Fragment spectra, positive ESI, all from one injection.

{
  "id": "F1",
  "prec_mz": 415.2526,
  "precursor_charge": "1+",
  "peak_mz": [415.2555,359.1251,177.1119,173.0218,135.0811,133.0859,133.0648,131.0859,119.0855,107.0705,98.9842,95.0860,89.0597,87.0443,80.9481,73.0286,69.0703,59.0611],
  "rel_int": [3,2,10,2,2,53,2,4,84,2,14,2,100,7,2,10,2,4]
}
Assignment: [M+H]+ of C18H38O10, probably Nonaethylene glycol, OCCOCCOCCOCCOCCOCCOCCOCCOCCO. Class: Organooxygen compounds. Retention time: 4.1 min.
Fragment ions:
415.2555 C18H39O10+ (precursor)
177.1119 C8H17O4+
133.0859 C6H13O3+
131.0859 C10H11+
119.0855 C9H11+
89.0597 C4H9O2+
87.0443 C4H7O2+
73.0286 C3H5O2+
Candidates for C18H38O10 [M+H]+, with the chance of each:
Nonaethylene glycol, OCCOCCOCCOCCOCCOCCOCCOCCOCCO 87%
none of these 13%

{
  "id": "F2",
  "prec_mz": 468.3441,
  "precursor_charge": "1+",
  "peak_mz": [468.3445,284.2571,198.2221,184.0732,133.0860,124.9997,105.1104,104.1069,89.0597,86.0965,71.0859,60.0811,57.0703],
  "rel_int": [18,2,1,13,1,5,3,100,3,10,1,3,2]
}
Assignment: Probably LPC O-15:0, C23H50NO6P, as [M+H]+. Retention time: 4.2 min.
Fragment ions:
468.3445 C23H51NO6P+ (precursor)
184.0732 C5H15NO4P+
124.9997 C2H6O4P+
104.1069 C5H14NO+
86.0965 C5H12N+

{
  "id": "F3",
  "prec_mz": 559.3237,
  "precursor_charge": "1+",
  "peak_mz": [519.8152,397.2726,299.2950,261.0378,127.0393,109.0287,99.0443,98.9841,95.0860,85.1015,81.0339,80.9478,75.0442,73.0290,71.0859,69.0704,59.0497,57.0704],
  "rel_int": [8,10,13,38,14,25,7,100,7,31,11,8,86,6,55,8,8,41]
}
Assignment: Tentatively the lipid LPI O-16:0 (C25H51O11P, [M+H]+). Retention time: 4.2 min.
Fragment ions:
397.2726 C19H42O6P+
299.2950 C19H39O2+
261.0378 C6H14O9P+
127.0393 C6H7O3+
109.0287 C6H5O2+
99.0443 C5H7O2+
98.9841 H4O4P+
95.0860 C7H11+
85.1015 C6H13+
81.0339 C5H5O+
75.0442 C3H7O2+
73.0290 C3H5O2+
71.0859 C5H11+
69.0704 C5H9+
59.0497 C3H7O+
57.0704 C4H9+

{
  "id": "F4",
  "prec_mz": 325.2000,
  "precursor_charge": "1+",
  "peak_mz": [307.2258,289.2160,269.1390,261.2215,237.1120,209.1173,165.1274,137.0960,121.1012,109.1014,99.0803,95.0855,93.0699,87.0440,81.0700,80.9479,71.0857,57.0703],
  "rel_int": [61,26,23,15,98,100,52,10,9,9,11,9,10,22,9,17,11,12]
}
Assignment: Best ion formula, uncertain: C18H29O5+. Retention time: 4.2 min.
Fragment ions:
269.1390 C14H21O5+ (C4H8 lost)
237.1120 C13H17O4+ (C5H12O lost)
209.1173 C12H17O3+
165.1274 C11H17O+
137.0960 C9H13O+
121.1012 C9H13+
109.1014 C8H13+
99.0803 C6H11O+
95.0855 C7H11+
93.0699 C7H9+
87.0440 C4H7O2+
81.0700 C6H9+
71.0857 C5H11+
57.0703 C4H9+

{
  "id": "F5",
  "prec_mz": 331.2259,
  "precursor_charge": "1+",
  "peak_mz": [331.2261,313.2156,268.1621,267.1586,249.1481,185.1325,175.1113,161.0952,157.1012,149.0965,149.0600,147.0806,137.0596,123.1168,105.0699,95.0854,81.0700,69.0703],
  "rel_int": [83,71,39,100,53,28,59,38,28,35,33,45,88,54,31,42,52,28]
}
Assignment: The ion is C21H31O3+. Retention time: 4.2 min.
Fragment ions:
331.2261 C21H31O3+ (precursor)
313.2156 C21H29O2+ (H2O lost)
249.1481 C15H21O3+ (C6H10 lost)
185.1325 C14H17+
175.1113 C12H15O+
161.0952 C11H13O+
157.1012 C12H13+
149.0965 C10H13O+
149.0600 C9H9O2+
147.0806 C10H11O+
137.0596 C8H9O2+
123.1168 C9H15+
105.0699 C8H9+
95.0854 C7H11+
81.0700 C6H9+
69.0703 C5H9+
Candidates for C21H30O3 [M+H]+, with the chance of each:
Bezisterim, C#CC1(O)CCC2C3C(O)C=C4CC(O)CCC4(C)C3CCC21C 14%
18-hydroxyvoucapan-19-al, CC1c2ccoc2CC2C1CCC1C(CO)(CC=O)CCCC21C 4%
4beta,5beta-Epoxypregnane-3,20-dione, CC(=O)C1CCC2C3CCC45OC4C(=O)CCC5(C)C3CCC12C 4%
CCC(C)=CC(=O)OC1CCC2Cc3occ(C)c3CC2(C)C1C 3%
none of these 75%

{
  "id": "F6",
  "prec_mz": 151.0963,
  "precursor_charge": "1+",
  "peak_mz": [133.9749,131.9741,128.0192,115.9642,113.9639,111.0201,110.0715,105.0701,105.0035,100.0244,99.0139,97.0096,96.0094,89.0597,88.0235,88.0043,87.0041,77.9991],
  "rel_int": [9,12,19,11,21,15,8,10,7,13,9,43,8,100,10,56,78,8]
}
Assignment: [M+H]+ of C6H14O4, probably Triethylene glycol, OCCOCCOCCO. Some main peaks are unassigned, so the spectrum may be mixed. Retention time: 4.2 min.

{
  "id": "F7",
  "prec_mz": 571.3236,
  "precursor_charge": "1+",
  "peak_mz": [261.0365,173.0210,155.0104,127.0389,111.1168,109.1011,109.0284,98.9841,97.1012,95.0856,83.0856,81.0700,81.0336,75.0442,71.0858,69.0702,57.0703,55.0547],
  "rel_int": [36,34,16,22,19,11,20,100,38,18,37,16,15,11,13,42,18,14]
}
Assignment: Best ion formula, uncertain: C26H52O11P+. Retention time: 4.2 min.
Fragment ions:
261.0365 C6H14O9P+
173.0210 C3H10O6P+
155.0104 C3H8O5P+
127.0389 C6H7O3+
111.1168 C8H15+
109.1011 C8H13+
109.0284 C6H5O2+
98.9841 H4O4P+
97.1012 C7H13+
95.0856 C7H11+
83.0856 C6H11+
81.0700 C6H9+
81.0336 C5H5O+
75.0442 C3H7O2+
71.0858 C5H11+
69.0702 C5H9+
57.0703 C4H9+
55.0547 C4H7+

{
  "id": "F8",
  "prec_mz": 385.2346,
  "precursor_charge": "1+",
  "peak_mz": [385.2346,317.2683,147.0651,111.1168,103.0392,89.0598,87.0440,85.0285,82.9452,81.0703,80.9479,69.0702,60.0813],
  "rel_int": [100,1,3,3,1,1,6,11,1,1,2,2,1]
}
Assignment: Best ion formula, uncertain: C22H34NaO4+. Retention time: 4.3 min.
Fragment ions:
385.2346 C22H34NaO4+ (precursor)
147.0651 C6H11O4+
111.1168 C8H15+
103.0392 C4H7O3+
87.0440 C4H7O2+
85.0285 C4H5O2+
81.0703 C6H9+
69.0702 C5H9+
Candidates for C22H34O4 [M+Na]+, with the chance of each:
CCCCC=CCCCCCCCCCC1=C(O)C(=O)C=C(OC)C1=O 13%
CCCCC=CCCCCCCCCCC1=C(O)C(=O)C(C)=C(O)C1=O 4%
none of these 83%

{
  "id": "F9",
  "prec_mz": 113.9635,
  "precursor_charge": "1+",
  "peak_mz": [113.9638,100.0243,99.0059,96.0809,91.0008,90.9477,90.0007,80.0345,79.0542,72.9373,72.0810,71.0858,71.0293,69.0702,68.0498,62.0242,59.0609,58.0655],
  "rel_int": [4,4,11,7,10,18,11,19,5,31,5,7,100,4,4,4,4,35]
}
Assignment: Formula: undetermined. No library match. Retention time: 4.3 min.

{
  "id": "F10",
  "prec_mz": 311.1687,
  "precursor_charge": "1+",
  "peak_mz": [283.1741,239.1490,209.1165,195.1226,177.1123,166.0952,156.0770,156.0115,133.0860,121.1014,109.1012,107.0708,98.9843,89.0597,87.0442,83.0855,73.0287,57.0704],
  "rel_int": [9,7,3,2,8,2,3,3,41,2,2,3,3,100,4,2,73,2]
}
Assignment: [M+H]+ of C13H26O8, probably O=COCCOCCOCCOCCOCCOCCO. Class: Carboxylic acids and derivatives. Retention time: 4.3 min.
Fragment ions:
283.1741 C12H27O7+ (CO lost)
239.1490 C10H23O6+ (C3H4O2 lost)
177.1123 C8H17O4+
133.0860 C6H13O3+
89.0597 C4H9O2+
73.0287 C3H5O2+
Candidates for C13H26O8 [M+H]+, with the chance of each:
O=COCCOCCOCCOCCOCCOCCO 71%
O=C(O)CCOCCOCCOCCOCCOCCO 3%
none of these 26%

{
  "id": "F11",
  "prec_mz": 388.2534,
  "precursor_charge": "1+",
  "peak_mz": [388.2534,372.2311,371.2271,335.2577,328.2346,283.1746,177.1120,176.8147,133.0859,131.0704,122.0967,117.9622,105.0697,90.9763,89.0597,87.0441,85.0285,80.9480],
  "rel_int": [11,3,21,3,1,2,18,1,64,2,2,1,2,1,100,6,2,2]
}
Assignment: [M+NH4]+ of C16H34O9, probably Octaethylene glycol, OCCOCCOCCOCCOCCOCCOCCOCCO. Class: Organooxygen compounds. Retention time: 4.4 min.
Fragment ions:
388.2534 C16H38NO9+ (precursor)
371.2271 C16H35O9+ (NH3 lost)
177.1120 C8H17O4+
133.0859 C6H13O3+
89.0597 C4H9O2+
87.0441 C4H7O2+
Candidates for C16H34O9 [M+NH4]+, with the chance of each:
Octaethylene glycol, OCCOCCOCCOCCOCCOCCOCCOCCO 90%
none of these 10%

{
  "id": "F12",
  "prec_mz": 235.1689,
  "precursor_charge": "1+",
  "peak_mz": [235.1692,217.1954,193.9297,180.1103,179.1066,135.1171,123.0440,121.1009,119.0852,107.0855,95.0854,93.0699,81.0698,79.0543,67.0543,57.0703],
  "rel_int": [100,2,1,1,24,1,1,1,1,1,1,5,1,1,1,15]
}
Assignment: [M+H]+ of C15H22O2, probably 3,5-Ditert-butyl-4-hydroxybenzaldehyde, CC(C)(C)c1cc(C=O)cc(C(C)(C)C)c1O. Retention time: 4.4 min.
Fragment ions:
235.1692 C15H23O2+ (precursor)
179.1066 C11H15O2+ (C4H8 lost)
123.0440 C7H7O2+
121.1009 C9H13+
93.0699 C7H9+
81.0698 C6H9+
67.0543 C5H7+
57.0703 C4H9+
Candidates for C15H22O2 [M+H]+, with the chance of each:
3,5-Ditert-butyl-4-hydroxybenzaldehyde, CC(C)(C)c1cc(C=O)cc(C(C)(C)C)c1O 86%
3,5-Di-tert-butylsalicylaldehyde, CC(C)(C)c1cc(C=O)c(O)c(C(C)(C)C)c1 6%
none of these 8%

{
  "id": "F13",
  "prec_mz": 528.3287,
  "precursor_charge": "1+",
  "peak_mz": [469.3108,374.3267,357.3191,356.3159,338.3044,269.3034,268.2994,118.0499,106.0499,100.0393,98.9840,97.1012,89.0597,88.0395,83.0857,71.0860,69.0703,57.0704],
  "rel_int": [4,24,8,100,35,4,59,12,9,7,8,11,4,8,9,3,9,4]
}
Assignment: Formula candidates: C24H51NO9P+ 0.72. Top candidate: [M+H]+ of C24H50NO9P. If C24H51NO9P+: fragments: 374.3267 C21H44NO4+, 356.3159 C21H42NO3+, 338.3044 C21H40NO2+, 268.2994 C18H38N+, 118.0499 C4H8NO3+, 106.0499 C3H8NO3+, 100.0393 C4H6NO2+, 98.9840 H4O4P+, 97.1012 C7H13+, 88.0395 C3H6NO2+, 83.0857 C6H11+, 69.0703 C5H9+. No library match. Retention time: 4.4 min.

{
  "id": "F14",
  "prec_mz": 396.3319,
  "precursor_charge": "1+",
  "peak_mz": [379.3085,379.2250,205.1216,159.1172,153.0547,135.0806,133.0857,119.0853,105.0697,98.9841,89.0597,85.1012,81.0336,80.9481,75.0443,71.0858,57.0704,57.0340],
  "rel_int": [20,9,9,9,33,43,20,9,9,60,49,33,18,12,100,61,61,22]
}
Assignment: Ion C20H46NO6+, likely [M+NH4]+ of C20H42O6; structure open. A better scan would help confirm this. Retention time: 4.4 min.
Fragment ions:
159.1172 C12H15+
135.0806 C9H11O+
133.0857 C6H13O3+
119.0853 C9H11+
105.0697 C8H9+
89.0597 C4H9O2+
85.1012 C6H13+
81.0336 C5H5O+
75.0443 C3H7O2+
71.0858 C5H11+
57.0704 C4H9+
57.0340 C3H5O+
Candidates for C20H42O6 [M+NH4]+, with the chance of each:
2-[2-[2-[2-(2-decoxyethoxy)ethoxy]ethoxy]ethoxy]ethanol, CCCCCCCCCCOCCOCCOCCOCCOCCO 37%
CCCCC(C)CCCCOCCOCCOCCOCCOCCO 4%
CCCCCCC(C)CCOCCOCCOCCOCCOCCO 3%
CC(C)CCCCCCCOCCOCCOCCOCCOCCO 3%
CCCCCC(C)CCCOCCOCCOCCOCCOCCO 3%
none of these 50%

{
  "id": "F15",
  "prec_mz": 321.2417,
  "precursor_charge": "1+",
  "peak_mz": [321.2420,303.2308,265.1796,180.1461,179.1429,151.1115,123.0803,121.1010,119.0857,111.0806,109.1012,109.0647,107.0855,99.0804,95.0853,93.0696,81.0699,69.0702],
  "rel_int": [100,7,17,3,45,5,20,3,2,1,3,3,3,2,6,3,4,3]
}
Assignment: Tentatively the lipid FA 20:4;O (C20H32O3, [M+H]+). Retention time: 4.4 min.
Fragment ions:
321.2420 C20H33O3+ (precursor)
303.2308 C20H31O2+ (H2O lost)
265.1796 C16H25O3+ (C4H8 lost)
179.1429 C12H19O+
151.1115 C10H15O+
123.0803 C8H11O+
121.1010 C9H13+
119.0857 C9H11+
109.1012 C8H13+
109.0647 C7H9O+
107.0855 C8H11+
99.0804 C6H11O+
95.0853 C7H11+
93.0696 C7H9+
81.0699 C6H9+
69.0702 C5H9+

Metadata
Source given for the study: environmental samples
MS platform: Q Exactive
Preparation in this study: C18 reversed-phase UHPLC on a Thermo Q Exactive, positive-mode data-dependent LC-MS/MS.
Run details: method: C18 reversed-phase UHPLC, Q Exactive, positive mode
Dataset: EMP 500 Metabolomics
MassIVE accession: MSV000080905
